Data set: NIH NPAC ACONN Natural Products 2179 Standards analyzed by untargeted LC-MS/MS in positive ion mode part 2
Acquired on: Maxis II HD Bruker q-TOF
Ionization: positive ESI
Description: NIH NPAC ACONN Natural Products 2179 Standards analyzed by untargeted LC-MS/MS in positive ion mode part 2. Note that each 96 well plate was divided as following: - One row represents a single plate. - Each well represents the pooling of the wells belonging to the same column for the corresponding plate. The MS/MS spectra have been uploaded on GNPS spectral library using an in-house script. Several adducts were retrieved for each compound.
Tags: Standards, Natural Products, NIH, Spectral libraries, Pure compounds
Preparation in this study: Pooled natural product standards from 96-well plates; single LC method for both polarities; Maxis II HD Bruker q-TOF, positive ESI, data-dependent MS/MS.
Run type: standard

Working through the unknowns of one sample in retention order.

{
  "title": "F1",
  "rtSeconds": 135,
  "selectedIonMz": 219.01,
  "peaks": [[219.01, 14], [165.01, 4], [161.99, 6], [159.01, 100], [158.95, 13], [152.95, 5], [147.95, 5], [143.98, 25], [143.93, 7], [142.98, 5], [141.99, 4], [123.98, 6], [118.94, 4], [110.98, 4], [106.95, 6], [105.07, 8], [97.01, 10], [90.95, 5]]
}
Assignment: Reads as inorganic or metal-containing ion. This scan alone may not settle the call. (p = 0.72)

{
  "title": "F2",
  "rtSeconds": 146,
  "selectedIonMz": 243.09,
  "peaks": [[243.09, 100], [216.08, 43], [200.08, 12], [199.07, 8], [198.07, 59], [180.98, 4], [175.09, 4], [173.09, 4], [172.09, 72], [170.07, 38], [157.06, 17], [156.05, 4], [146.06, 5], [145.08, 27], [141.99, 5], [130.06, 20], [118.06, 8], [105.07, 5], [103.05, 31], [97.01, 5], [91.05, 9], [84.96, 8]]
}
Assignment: Likely lumichrome, Cc1cc2nc3[nH]c(=O)[nH]c(=O)c3nc2cc1C (C12H10N4O2, [M+H]+). (p = 0.90).
Structure candidates for C12H10N4O2 [M+H]+, most likely first: 0.90 lumichrome, Cc1cc2nc3[nH]c(=O)[nH]c(=O)c3nc2cc1C; 0.10 something else

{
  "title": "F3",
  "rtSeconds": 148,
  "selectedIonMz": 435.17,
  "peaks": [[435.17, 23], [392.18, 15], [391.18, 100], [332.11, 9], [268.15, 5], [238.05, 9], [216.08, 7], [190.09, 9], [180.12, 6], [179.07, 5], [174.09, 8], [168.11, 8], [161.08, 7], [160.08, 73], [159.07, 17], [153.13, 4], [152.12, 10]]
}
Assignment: Tentatively Tryptoquivaline Q, CC1(C)NC2N(C1=O)c1ccccc1C2(O)CC(C(=O)O)n1cnc2ccccc2c1=O (C23H22N4O5, [M+H]+). This scan alone may not settle the call. (p = 0.52).
Structure candidates for C23H22N4O5 [M+H]+, most likely first: 0.52 Tryptoquivaline Q, CC1(C)NC2N(C1=O)c1ccccc1C2(O)CC(C(=O)O)n1cnc2ccccc2c1=O; 0.48 something else

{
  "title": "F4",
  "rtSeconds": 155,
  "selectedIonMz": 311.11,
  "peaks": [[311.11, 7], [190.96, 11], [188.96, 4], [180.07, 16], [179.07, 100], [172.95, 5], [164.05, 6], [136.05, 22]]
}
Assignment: Ion formula probably C15H19O7+. (p = 0.80)

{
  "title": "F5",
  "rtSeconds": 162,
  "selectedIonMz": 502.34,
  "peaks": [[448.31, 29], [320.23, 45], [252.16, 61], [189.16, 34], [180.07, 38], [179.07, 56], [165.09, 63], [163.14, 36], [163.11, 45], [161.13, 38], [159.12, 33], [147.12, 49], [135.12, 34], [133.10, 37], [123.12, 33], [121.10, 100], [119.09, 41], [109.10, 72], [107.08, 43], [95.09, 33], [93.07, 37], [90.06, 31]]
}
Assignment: Ion formula probably C26H48NO8+. (p = 0.76)

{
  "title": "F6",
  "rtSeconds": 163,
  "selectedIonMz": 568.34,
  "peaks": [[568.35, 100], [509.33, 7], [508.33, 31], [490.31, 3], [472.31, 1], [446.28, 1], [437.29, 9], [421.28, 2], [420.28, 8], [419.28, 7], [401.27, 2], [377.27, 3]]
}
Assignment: Ion formula probably C28H51NNaO9+. (p = 0.54).
Structure candidates for C28H51NO9 [M+Na]+, most likely first: 0.07 Thermolide B, CC(=O)OC(C)CC(O)C(C)C(O)C(C)CC(C)C1OC(=O)C(C)NC(=O)CC(O)CC(O)C(C)CC1C; 0.05 Thermolide A, CC(=O)OC(CC(C)O)C(C)C(O)C(C)CC(C)C1OC(=O)C(C)NC(=O)CC(O)CC(O)C(C)CC1C; 0.04 Thermolide C, CC(=O)OC(C(C)CC(C)C1OC(=O)C(C)NC(=O)CC(O)CC(O)C(C)CC1C)C(C)C(O)CC(C)O; 0.84 something else

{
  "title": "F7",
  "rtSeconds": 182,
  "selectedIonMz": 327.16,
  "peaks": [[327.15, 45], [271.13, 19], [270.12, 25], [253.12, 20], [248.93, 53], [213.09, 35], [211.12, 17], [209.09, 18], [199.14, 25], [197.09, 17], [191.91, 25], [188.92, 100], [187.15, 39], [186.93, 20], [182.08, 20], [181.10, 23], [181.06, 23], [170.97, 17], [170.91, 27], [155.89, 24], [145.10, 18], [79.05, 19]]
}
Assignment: Ion formula probably C20H23O4+.

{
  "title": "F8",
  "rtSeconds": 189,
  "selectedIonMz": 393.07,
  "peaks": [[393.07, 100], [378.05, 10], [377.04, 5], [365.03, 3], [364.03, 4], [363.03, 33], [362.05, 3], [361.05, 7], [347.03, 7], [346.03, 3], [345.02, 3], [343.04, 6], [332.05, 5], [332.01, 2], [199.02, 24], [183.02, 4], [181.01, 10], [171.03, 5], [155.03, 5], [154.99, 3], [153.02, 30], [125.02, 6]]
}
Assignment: Ion formula probably C19H18ClO7+. (p = 0.52).
Structure candidates for C19H17ClO7 [M+H]+, most likely first: 0.15 Aspergivone A, COc1cc(OC)c2c(=O)c(OC)c(-c3cccc(Cl)c3O)oc2c1OC; 0.85 something else
